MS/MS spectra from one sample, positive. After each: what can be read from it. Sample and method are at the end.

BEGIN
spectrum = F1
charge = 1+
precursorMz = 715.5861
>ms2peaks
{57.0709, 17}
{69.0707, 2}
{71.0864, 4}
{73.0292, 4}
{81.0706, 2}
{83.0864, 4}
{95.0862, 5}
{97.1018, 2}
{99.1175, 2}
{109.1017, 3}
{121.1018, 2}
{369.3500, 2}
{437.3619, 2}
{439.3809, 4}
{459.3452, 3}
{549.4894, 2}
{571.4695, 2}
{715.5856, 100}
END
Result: Ion formula probably C43H80NaO6+. RT = 707 s.
Peaks:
  57.0709 = C4H9+
  69.0707 = C5H9+
  71.0864 = C5H11+
  73.0292 = C3H5O2+
  81.0706 = C6H9+
  83.0864 = C6H11+
  95.0862 = C7H11+
  97.1018 = C7H13+
  99.1175 = C7H15+
  109.1017 = C8H13+
  121.1018 = C9H13+
  437.3619 = C25H50NaO4+
  439.3809 = C27H51O4+
  459.3452 = C27H48NaO4+
  571.4695 = C35H64NaO4+
  715.5856 = C43H80NaO6+ precursor

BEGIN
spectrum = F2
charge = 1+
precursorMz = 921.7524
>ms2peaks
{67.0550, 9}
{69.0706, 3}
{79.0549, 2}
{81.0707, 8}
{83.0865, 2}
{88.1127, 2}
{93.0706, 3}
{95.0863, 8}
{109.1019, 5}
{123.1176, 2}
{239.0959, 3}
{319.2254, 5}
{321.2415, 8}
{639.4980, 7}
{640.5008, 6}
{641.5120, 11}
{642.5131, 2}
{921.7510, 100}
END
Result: Ion formula probably C57H102NaO7+. RT = 710 s.
Peaks:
  67.0550 = C5H7+
  69.0706 = C5H9+
  79.0549 = C6H7+
  81.0707 = C6H9+
  83.0865 = C6H11+
  93.0706 = C7H9+
  95.0863 = C7H11+
  109.1019 = C8H13+
  123.1176 = C9H15+
  319.2254 = C18H32NaO3+
  321.2415 = C18H34NaO3+
  641.5120 = C39H70NaO5+
  921.7510 = C57H102NaO7+ precursor

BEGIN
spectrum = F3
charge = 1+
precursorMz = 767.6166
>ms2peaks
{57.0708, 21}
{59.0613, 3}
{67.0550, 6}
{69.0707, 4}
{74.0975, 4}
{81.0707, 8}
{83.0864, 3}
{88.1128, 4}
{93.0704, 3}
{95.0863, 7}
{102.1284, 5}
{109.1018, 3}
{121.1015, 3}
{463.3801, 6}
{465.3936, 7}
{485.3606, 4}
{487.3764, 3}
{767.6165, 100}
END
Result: Ion C47H84NaO6+, likely [M+Na]+ of C47H84O6; structure open. Class: Glycerolipids. A better scan would help confirm this. RT = 710 s.
Peaks:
  57.0708 = C4H9+
  67.0550 = C5H7+
  69.0707 = C5H9+
  81.0707 = C6H9+
  83.0864 = C6H11+
  93.0704 = C7H9+
  95.0863 = C7H11+
  109.1018 = C8H13+
  121.1015 = C9H13+
  485.3606 = C29H50NaO4+
  487.3764 = C29H52NaO4+
  767.6165 = C47H84NaO6+ precursor

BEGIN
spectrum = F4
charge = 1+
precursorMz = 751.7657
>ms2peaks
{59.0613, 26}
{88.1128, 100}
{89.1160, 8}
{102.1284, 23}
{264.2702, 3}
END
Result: Ion C48H99N2O3+, likely [M+NH4]+ of C48H95NO3; structure open. RT = 710 s.
Peaks:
  59.0613 = C2H7N2+
  88.1128 = C5H14N+
  102.1284 = C6H16N+

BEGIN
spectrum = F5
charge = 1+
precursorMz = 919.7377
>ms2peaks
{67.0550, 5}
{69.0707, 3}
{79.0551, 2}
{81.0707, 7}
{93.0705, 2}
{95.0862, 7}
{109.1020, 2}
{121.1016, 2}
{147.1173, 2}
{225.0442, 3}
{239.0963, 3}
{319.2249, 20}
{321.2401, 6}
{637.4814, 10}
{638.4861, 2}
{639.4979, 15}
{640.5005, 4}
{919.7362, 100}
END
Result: Ion C57H100NaO7+, likely [M+Na]+ of C57H100O7; structure open. RT = 712 s.
Peaks:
  67.0550 = C5H7+
  69.0707 = C5H9+
  79.0551 = C6H7+
  81.0707 = C6H9+
  93.0705 = C7H9+
  95.0862 = C7H11+
  109.1020 = C8H13+
  121.1016 = C9H13+
  147.1173 = C11H15+
  319.2249 = C18H32NaO3+
  321.2401 = C18H34NaO3+
  637.4814 = C39H66NaO5+
  919.7362 = C57H100NaO7+ precursor

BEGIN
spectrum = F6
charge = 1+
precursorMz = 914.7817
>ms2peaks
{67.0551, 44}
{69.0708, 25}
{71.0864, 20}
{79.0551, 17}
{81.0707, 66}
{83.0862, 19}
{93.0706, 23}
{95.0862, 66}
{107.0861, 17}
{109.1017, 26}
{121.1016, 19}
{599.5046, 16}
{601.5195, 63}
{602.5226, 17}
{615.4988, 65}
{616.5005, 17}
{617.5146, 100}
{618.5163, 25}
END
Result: Ion formula probably C57H104NO7+. RT = 713 s.
Peaks:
  67.0551 = C5H7+
  69.0708 = C5H9+
  71.0864 = C5H11+
  79.0551 = C6H7+
  81.0707 = C6H9+
  83.0862 = C6H11+
  93.0706 = C7H9+
  95.0862 = C7H11+
  107.0861 = C8H11+
  109.1017 = C8H13+
  121.1016 = C9H13+
  599.5046 = C39H67O4+
  601.5195 = C39H69O4+
  615.4988 = C39H67O5+
  617.5146 = C39H69O5+

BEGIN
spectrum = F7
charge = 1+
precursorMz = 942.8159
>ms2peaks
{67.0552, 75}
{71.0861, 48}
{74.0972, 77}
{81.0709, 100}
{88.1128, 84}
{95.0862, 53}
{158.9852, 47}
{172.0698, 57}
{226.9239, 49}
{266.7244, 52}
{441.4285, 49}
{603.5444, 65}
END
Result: Ion formula probably C59H108NO7+. A better scan would help confirm this. RT = 713 s.
Peaks:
  67.0552 = C5H7+
  71.0861 = C5H11+
  81.0709 = C6H9+
  95.0862 = C7H11+

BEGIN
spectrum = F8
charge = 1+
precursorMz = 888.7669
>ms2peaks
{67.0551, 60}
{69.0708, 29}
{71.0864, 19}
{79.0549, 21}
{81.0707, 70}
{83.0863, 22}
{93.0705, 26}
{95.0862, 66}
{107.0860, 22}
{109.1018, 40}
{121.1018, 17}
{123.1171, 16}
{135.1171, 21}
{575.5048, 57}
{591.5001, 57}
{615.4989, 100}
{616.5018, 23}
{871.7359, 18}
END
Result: Ion formula probably C55H102NO7+. RT = 715 s.
Peaks:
  67.0551 = C5H7+
  69.0708 = C5H9+
  71.0864 = C5H11+
  79.0549 = C6H7+
  81.0707 = C6H9+
  83.0863 = C6H11+
  93.0705 = C7H9+
  95.0862 = C7H11+
  107.0860 = C8H11+
  109.1018 = C8H13+
  121.1018 = C9H13+
  123.1171 = C9H15+
  135.1171 = C10H15+
  575.5048 = C37H67O4+
  591.5001 = C37H67O5+
  615.4989 = C39H67O5+

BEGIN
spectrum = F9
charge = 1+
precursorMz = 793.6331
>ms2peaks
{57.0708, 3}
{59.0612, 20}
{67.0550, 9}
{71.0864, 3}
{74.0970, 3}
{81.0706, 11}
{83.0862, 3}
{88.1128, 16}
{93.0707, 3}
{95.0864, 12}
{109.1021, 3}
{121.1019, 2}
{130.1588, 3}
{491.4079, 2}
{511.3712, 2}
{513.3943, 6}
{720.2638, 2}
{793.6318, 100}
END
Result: Ion formula probably C49H86NaO6+. RT = 715 s.
Peaks:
  57.0708 = C4H9+
  67.0550 = C5H7+
  71.0864 = C5H11+
  81.0706 = C6H9+
  83.0862 = C6H11+
  93.0707 = C7H9+
  95.0864 = C7H11+
  109.1021 = C8H13+
  121.1019 = C9H13+
  491.4079 = C29H56NaO4+
  793.6318 = C49H86NaO6+ precursor

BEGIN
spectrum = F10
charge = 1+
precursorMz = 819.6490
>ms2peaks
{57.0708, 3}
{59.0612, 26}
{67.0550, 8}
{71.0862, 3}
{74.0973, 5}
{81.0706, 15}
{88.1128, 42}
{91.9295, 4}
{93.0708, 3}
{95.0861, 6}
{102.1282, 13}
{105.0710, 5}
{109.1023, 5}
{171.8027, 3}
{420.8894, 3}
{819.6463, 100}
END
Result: Composition C51H88NaO6+; not identified further. Another ion of the same compound would help confirm this. RT = 719 s

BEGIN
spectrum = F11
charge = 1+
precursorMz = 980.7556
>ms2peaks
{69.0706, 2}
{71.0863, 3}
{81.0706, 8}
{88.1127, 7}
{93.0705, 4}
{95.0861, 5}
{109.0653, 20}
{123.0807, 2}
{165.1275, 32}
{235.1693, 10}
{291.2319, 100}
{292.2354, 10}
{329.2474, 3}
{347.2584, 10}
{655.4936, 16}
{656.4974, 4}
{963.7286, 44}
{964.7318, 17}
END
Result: Ion C60H102NO9+, likely [M+NH4]+ of C60H98O9; structure open. RT = 722 s.
Peaks:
  81.0706 = C6H9+
  95.0861 = C7H11+
  109.0653 = C7H9O+
  165.1275 = C11H17O+
  235.1693 = C15H23O2+
  291.2319 = C19H31O2+
  347.2584 = C22H35O3+
  655.4936 = C41H67O6+
  963.7286 = C60H99O9+ loss of NH3
Ranked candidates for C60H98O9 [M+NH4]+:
  CCCCCc1cc(C)c(CCCCCCCCC(=O)OCC(COC(=O)CCCCCCCCc2oc(CCCCC)cc2C)OC(=O)CCCCCCCCc2oc(CCCCC)cc2C)o1 (in silico): 0.15
  something else: 0.85

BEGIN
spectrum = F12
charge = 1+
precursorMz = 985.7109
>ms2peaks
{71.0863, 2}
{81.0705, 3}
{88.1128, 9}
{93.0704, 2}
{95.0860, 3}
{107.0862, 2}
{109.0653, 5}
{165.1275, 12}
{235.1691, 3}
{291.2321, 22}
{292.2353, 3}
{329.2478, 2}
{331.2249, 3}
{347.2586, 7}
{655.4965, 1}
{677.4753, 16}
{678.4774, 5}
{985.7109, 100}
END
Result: Ion C60H98NaO9+, likely [M+Na]+ of C60H98O9; structure open. Another ion of the same compound would help confirm this. RT = 722 s.
Peaks:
  71.0863 = C5H11+
  81.0705 = C6H9+
  93.0704 = C7H9+
  95.0860 = C7H11+
  107.0862 = C8H11+
  109.0653 = C7H9O+
  165.1275 = C11H17O+
  331.2249 = C19H32NaO3+
  677.4753 = C41H66NaO6+
  985.7109 = C60H98NaO9+ precursor

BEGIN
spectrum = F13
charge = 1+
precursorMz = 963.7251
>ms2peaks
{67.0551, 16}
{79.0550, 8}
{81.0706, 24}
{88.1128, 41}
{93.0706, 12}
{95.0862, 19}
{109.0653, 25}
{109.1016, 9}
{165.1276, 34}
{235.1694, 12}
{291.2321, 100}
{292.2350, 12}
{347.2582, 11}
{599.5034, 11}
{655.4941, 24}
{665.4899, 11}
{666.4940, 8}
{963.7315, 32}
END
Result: Small ions: 109.1016 C8H13+, 109.0653 C7H9O+, 95.0862 C7H11+, 93.0706 C7H9+, 88.1128 C5H14N+, 81.0706 C6H9+, 79.0550 C6H7+, 67.0551 C5H7+. RT = 723 s

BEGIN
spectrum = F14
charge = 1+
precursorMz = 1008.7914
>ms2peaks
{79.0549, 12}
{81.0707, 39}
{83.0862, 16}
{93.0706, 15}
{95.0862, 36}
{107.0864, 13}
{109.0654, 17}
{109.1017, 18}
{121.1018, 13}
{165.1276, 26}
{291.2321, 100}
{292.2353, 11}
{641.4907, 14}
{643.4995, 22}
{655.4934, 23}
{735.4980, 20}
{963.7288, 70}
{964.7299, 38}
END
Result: Small ions: 121.1018 C9H13+, 109.1017 C8H13+, 109.0654 C7H9O+, 107.0864 C8H11+, 95.0862 C7H11+, 93.0706 C7H9+, 83.0862 C6H11+, 81.0707 C6H9+, 79.0549 C6H7+. RT = 723 s

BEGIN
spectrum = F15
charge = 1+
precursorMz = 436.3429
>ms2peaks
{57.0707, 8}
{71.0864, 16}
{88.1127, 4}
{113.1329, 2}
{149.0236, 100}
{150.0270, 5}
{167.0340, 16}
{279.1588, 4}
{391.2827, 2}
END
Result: Ion C26H46NO4+, likely [M+NH4]+ of C26H42O4; structure open. Class: Benzene and substituted derivatives. RT = 724 s.
Peaks:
  57.0707 = C4H9+
  71.0864 = C5H11+
  149.0236 = C8H5O3+
  167.0340 = C8H7O4+
Ranked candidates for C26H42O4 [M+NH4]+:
  Dinonyl phthalate, CCCCCCCCCOC(=O)c1ccccc1C(=O)OCCCCCCCCC: 0.11
  Octyl decyl phthalate, CCCCCCCCCCOC(=O)c1ccccc1C(=O)OCCCCCCCC: 0.05
  1-O-heptyl 2-O-undecyl benzene-1,2-dicarboxylate, CCCCCCCCCCCOC(=O)c1ccccc1C(=O)OCCCCCCC: 0.04
  bis(2-ethylheptyl) benzene-1,2-dicarboxylate, CCCCCC(CC)COC(=O)c1ccccc1C(=O)OCC(CC)CCCCC: 0.03
  something else: 0.77

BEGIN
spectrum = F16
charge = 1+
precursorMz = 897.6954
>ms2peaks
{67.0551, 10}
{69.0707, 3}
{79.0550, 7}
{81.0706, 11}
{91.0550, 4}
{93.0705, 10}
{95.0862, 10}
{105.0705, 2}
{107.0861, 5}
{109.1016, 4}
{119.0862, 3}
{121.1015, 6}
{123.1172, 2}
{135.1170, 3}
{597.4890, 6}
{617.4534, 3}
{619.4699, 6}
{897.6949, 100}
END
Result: Ion C57H94NaO6+, likely [M+Na]+ of C57H94O6; structure open. Class: Glycerolipids. RT = 724 s.
Peaks:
  67.0551 = C5H7+
  69.0707 = C5H9+
  79.0550 = C6H7+
  81.0706 = C6H9+
  91.0550 = C7H7+
  93.0705 = C7H9+
  95.0862 = C7H11+
  105.0705 = C8H9+
  107.0861 = C8H11+
  109.1016 = C8H13+
  119.0862 = C9H11+
  121.1015 = C9H13+
  123.1172 = C9H15+
  135.1170 = C10H15+
  619.4699 = C39H64NaO4+
  897.6949 = C57H94NaO6+ precursor

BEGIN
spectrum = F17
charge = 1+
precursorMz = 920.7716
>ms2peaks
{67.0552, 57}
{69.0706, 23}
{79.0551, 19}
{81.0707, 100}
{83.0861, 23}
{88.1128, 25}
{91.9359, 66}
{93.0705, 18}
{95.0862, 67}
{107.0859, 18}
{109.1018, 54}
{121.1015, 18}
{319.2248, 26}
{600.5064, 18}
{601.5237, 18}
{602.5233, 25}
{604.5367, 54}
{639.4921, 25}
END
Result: Ion formula probably C59H102NO6+. RT = 724 s.
Peaks:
  67.0552 = C5H7+
  69.0706 = C5H9+
  79.0551 = C6H7+
  81.0707 = C6H9+
  83.0861 = C6H11+
  93.0705 = C7H9+
  95.0862 = C7H11+
  107.0859 = C8H11+
  109.1018 = C8H13+
  121.1015 = C9H13+
  601.5237 = C39H69O4+
  639.4921 = C40H65NO5+•

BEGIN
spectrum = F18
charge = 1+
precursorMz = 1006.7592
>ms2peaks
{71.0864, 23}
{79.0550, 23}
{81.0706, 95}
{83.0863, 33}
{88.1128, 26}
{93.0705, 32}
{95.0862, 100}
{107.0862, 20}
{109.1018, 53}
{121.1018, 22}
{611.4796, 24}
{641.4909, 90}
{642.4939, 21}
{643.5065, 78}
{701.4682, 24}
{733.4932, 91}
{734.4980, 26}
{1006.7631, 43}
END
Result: Small ions: 121.1018 C9H13+, 109.1018 C8H13+, 107.0862 C8H11+, 95.0862 C7H11+, 93.0705 C7H9+, 88.1128 C5H14N+, 83.0863 C6H11+, 81.0706 C6H9+, 79.0550 C6H7+, 71.0864 C5H11+. RT = 725 s

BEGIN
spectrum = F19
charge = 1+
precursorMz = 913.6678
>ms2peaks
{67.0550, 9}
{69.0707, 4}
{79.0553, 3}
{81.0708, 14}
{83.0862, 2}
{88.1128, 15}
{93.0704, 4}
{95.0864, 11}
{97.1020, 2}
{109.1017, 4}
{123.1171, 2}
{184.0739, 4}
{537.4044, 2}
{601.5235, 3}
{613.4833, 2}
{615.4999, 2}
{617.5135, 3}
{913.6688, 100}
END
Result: Ion formula probably C57H94KO6+. Class: Glycerolipids. Another ion of the same compound would help confirm this. RT = 727 s.
Peaks:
  67.0550 = C5H7+
  69.0707 = C5H9+
  79.0553 = C6H7+
  81.0708 = C6H9+
  83.0862 = C6H11+
  93.0704 = C7H9+
  95.0864 = C7H11+
  97.1020 = C7H13+
  109.1017 = C8H13+
  123.1171 = C9H15+
  184.0739 = C9H12O4+•
  601.5235 = C39H69O4+
  615.4999 = C39H67O5+
  617.5135 = C39H69O5+
  913.6688 = C57H94KO6+ precursor

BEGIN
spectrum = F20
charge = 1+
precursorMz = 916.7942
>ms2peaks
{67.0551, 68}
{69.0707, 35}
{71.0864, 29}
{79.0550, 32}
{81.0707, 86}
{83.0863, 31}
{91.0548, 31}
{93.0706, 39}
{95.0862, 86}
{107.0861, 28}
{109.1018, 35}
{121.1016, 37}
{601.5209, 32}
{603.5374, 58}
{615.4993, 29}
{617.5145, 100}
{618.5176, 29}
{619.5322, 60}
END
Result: Ion formula probably C57H106NO7+. RT = 728 s.
Peaks:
  67.0551 = C5H7+
  69.0707 = C5H9+
  71.0864 = C5H11+
  79.0550 = C6H7+
  81.0707 = C6H9+
  83.0863 = C6H11+
  91.0548 = C7H7+
  93.0706 = C7H9+
  95.0862 = C7H11+
  107.0861 = C8H11+
  109.1018 = C8H13+
  121.1016 = C9H13+
  601.5209 = C39H69O4+
  603.5374 = C39H71O4+
  615.4993 = C39H67O5+
  617.5145 = C39H69O5+
  619.5322 = C39H71O5+

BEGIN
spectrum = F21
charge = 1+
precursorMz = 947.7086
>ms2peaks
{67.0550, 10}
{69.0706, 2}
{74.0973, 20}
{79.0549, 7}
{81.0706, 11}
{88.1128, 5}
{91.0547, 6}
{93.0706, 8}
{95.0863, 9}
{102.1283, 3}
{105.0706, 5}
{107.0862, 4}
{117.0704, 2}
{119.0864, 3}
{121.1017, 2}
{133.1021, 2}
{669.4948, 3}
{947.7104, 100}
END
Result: Ion formula probably C61H96NaO6+. RT = 729 s.
Peaks:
  67.0550 = C5H7+
  69.0706 = C5H9+
  79.0549 = C6H7+
  81.0706 = C6H9+
  91.0547 = C7H7+
  93.0706 = C7H9+
  95.0863 = C7H11+
  105.0706 = C8H9+
  107.0862 = C8H11+
  117.0704 = C9H9+
  119.0864 = C9H11+
  121.1017 = C9H13+
  133.1021 = C10H13+
  947.7104 = C61H96NaO6+ precursor

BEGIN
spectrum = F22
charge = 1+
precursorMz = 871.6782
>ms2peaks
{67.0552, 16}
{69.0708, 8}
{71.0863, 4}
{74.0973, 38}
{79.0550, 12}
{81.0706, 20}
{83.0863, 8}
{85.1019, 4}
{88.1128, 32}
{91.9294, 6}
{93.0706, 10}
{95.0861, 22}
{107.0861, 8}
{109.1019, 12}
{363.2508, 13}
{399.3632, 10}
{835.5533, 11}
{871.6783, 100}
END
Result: Composition C55H92NaO6+; not identified further. Another ion of the same compound would help confirm this. RT = 731 s.
Peaks:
  67.0552 = C5H7+
  69.0708 = C5H9+
  71.0863 = C5H11+
  79.0550 = C6H7+
  81.0706 = C6H9+
  83.0863 = C6H11+
  85.1019 = C6H13+
  93.0706 = C7H9+
  95.0861 = C7H11+
  107.0861 = C8H11+
  109.1019 = C8H13+
  363.2508 = C20H36NaO4+
  871.6783 = C55H92NaO6+ precursor

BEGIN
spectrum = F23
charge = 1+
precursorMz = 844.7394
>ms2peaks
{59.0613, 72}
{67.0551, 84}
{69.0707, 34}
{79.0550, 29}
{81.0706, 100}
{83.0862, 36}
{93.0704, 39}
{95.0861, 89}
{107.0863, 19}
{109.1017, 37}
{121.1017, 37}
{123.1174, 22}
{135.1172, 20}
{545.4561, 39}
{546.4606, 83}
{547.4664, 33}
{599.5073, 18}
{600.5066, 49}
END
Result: Ion formula probably C53H98NO6+. RT = 733 s.
Peaks:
  67.0551 = C5H7+
  69.0707 = C5H9+
  79.0550 = C6H7+
  81.0706 = C6H9+
  83.0862 = C6H11+
  93.0704 = C7H9+
  95.0861 = C7H11+
  107.0863 = C8H11+
  109.1017 = C8H13+
  121.1017 = C9H13+
  123.1174 = C9H15+
  135.1172 = C10H15+
  545.4561 = C35H61O4+
  599.5073 = C39H67O4+

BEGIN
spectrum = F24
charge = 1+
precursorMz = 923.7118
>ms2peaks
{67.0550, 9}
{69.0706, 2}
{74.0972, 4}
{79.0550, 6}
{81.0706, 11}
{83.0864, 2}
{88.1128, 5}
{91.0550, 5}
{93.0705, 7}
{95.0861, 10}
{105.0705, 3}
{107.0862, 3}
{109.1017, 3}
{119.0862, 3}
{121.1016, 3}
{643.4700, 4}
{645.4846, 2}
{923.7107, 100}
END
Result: Ion formula probably C59H96NaO6+. RT = 733 s.
Peaks:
  67.0550 = C5H7+
  69.0706 = C5H9+
  79.0550 = C6H7+
  81.0706 = C6H9+
  83.0864 = C6H11+
  91.0550 = C7H7+
  93.0705 = C7H9+
  95.0861 = C7H11+
  105.0705 = C8H9+
  107.0862 = C8H11+
  109.1017 = C8H13+
  119.0862 = C9H11+
  121.1016 = C9H13+
  643.4700 = C41H64NaO4+
  923.7107 = C59H96NaO6+ precursor

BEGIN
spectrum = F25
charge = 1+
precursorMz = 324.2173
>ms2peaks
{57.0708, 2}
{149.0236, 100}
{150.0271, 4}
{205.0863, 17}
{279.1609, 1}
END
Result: Tentatively 2-O-(3-methylbutyl) 1-O-pentyl benzene-1,2-dicarboxylate, CCCCCOC(=O)c1ccccc1C(=O)OCCC(C)C or a related isomer (C18H26O4, [M+NH4]+). Class: Benzene and substituted derivatives. RT = 733 s.
Peaks:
  149.0236 = C8H5O3+

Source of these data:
Species: Homo sapiens
Extract: chloroform/methanol (2:1)
Material: plasma
Title: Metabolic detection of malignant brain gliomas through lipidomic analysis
